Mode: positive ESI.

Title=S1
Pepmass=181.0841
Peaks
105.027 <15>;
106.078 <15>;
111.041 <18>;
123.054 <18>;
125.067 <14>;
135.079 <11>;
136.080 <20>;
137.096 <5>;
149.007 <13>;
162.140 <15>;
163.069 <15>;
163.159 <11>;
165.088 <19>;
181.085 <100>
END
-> Best ion formula, uncertain: C10H13O3+. This scan alone may not settle the call. Retention time: 3.8 min.

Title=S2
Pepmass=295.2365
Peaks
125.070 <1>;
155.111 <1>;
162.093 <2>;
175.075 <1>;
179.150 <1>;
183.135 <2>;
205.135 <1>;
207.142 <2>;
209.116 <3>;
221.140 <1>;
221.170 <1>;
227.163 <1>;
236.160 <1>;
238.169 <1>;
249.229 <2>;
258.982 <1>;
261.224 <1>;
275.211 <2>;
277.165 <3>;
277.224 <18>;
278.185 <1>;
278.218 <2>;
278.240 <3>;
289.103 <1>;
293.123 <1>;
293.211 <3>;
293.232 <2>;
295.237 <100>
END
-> Best ion formula, uncertain: C17H31N2O2+. Retention time: 3.8 min.

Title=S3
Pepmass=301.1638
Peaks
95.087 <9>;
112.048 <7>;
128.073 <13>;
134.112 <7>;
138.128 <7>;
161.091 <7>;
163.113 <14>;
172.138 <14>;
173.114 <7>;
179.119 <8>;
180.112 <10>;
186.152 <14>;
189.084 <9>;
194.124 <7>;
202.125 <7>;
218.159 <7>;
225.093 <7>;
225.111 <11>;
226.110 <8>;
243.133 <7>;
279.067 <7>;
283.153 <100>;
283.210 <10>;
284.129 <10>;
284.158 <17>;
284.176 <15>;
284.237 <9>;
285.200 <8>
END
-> Candidate ion formulas, none certain: C16H21N4O2+, score 0.23. Neutral losses: H2O to 283.153. Fragments with one fitting formula: 138.128 C9H16N+, 95.087 C7H11+. Retention time: 3.8 min.

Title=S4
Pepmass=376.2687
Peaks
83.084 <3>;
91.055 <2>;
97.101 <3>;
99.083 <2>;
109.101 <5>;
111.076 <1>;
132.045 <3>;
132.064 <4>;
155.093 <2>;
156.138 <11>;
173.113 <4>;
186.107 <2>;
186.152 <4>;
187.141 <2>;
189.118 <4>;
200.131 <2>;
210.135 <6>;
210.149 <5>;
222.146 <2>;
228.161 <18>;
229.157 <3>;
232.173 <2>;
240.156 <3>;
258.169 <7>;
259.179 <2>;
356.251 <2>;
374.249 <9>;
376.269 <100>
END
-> Fragments with one fitting formula: 97.101 C7H13+, 83.084 C6H11+. Retention time: 3.9 min.

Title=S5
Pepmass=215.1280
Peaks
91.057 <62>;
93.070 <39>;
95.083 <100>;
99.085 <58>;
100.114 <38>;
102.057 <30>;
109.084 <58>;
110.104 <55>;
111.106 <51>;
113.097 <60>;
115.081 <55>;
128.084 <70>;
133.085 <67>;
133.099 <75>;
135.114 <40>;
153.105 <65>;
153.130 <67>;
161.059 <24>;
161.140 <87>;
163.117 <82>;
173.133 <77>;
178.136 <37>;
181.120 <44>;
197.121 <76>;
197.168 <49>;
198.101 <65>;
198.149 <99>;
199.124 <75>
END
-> Composition C11H19O4+; not identified further. This scan alone may not settle the call. Retention time: 3.9 min.

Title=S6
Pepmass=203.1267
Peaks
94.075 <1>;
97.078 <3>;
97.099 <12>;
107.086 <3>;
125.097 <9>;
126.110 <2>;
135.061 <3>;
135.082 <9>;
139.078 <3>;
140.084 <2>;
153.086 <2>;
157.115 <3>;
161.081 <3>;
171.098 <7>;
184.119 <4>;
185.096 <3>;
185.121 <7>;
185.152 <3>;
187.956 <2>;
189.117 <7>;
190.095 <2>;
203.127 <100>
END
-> Composition C10H19O4+; not identified further. This scan alone may not settle the call. Retention time: 3.9 min.

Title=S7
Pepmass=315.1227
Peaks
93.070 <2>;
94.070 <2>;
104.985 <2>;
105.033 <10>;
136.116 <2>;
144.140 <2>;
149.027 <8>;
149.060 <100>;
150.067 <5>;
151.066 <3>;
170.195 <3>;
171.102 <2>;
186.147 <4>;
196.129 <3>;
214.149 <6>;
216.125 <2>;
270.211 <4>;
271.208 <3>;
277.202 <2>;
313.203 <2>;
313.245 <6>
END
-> [M+H]+ of C18H18O5; a weak lead is Diethylene glycol dibenzoate, O=C(OCCOCCOC(=O)c1ccccc1)c1ccccc1 or something close to it. Retention time: 3.9 min.
Assigned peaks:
  m/z 105.033 C7H5O+
  m/z 149.060 C9H9O2+
Structure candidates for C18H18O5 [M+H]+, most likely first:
  43% Diethylene glycol dibenzoate, O=C(OCCOCCOC(=O)c1ccccc1)c1ccccc1
  57% not listed

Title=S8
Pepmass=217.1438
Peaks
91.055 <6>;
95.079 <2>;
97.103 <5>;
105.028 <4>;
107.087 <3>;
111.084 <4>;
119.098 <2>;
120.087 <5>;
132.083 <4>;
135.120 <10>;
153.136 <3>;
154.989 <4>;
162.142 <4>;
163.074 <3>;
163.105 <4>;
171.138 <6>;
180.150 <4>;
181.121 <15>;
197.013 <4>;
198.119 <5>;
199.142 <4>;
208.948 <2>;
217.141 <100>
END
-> Best ion formula, uncertain: C11H21O4+. This scan alone may not settle the call. Retention time: 3.9 min.

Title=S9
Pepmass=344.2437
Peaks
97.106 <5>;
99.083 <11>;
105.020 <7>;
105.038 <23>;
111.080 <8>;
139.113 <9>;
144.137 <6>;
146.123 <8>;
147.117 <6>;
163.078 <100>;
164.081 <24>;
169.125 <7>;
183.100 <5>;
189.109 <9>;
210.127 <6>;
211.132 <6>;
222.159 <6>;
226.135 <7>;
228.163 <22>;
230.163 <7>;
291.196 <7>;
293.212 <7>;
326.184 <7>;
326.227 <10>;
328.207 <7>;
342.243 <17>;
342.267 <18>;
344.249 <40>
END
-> Best ion formula, uncertain: C18H34NO5+. This spectrum alone may not be enough to confirm it. Some main peaks are unassigned, so the spectrum may be mixed. Retention time: 3.9 min.

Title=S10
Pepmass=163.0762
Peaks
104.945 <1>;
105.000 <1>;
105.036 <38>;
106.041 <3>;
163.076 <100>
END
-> Composition C10H11O2+; not identified further. This scan alone may not settle the call. Retention time: 3.9 min.

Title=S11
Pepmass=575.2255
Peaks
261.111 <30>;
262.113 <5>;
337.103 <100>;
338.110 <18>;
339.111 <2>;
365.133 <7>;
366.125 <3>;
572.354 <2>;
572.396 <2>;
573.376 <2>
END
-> Best ion formula, uncertain: C31H36NaO9+. Retention time: 3.9 min.
Assigned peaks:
  m/z 337.103 C18H18NaO5+
  m/z 365.133 C20H22NaO5+

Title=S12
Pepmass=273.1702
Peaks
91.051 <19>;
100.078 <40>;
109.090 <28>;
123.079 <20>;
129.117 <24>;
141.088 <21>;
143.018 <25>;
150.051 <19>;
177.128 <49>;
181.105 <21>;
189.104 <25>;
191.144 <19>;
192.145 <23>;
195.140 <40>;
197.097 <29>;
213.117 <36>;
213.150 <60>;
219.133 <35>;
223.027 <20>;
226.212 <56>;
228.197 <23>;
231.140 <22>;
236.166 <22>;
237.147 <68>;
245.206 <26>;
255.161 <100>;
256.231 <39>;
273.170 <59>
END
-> Composition C14H25O5+; not identified further. This scan alone may not settle the call. Some main peaks are unassigned, so the spectrum may be mixed. Retention time: 4.0 min.

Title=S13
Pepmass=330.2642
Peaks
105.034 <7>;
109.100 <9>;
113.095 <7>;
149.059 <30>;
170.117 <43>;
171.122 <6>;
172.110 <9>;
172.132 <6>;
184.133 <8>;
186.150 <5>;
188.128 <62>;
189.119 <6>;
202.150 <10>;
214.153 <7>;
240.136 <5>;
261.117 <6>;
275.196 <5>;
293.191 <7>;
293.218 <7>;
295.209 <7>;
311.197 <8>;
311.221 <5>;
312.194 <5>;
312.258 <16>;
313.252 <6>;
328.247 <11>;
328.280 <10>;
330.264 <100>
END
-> Best ion formula, uncertain: C18H36NO4+. Retention time: 4.0 min.
Assigned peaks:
  m/z 105.034 C7H5O+
  m/z 109.100 C8H13+
  m/z 113.095 C7H13O+
  m/z 149.059 C9H9O2+
  m/z 170.117 C9H16NO2+
  m/z 172.132 C9H18NO2+
  m/z 184.133 C10H18NO2+
  m/z 186.150 C10H20NO2+
  m/z 188.128 C9H18NO3+
  m/z 330.264 C18H36NO4+ (precursor)

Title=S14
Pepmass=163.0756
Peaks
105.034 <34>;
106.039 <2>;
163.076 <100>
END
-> Composition C10H11O2+; not identified further. Retention time: 4.0 min.
Assigned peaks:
  m/z 105.034 C7H5O+
  m/z 163.076 C10H11O2+ (precursor)
Structure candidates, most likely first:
  38% Allyl benzoate, C=CCOC(=O)c1ccccc1 as [M+H]+
  11% Benzoylacetone, CC(=O)CC(=O)c1ccccc1 as [M+H]+
  6% 3-hydroxypropyl benzoate, O=C(OCCCO)c1ccccc1 as [M+H-H2O]+
  45% not listed

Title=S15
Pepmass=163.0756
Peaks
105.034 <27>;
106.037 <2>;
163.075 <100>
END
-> Composition C10H11O2+; not identified further. Retention time: 4.0 min.
Assigned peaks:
  m/z 105.034 C7H5O+
  m/z 163.075 C10H11O2+ (precursor)
Structure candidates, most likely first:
  38% Allyl benzoate, C=CCOC(=O)c1ccccc1 as [M+H]+
  11% Benzoylacetone, CC(=O)CC(=O)c1ccccc1 as [M+H]+
  6% 3-hydroxypropyl benzoate, O=C(OCCCO)c1ccccc1 as [M+H-H2O]+
  45% not listed

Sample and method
Organism or sample type: Homo sapiens
Acquired on: maXis
Preparation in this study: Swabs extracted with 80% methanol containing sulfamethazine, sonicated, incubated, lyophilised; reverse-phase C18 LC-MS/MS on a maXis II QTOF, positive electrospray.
Material: skin swab
Extract: 80% methanol
Clinical group: deceased
Method: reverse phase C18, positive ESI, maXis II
Treatment: decomposition of donor body outdoors
Dataset: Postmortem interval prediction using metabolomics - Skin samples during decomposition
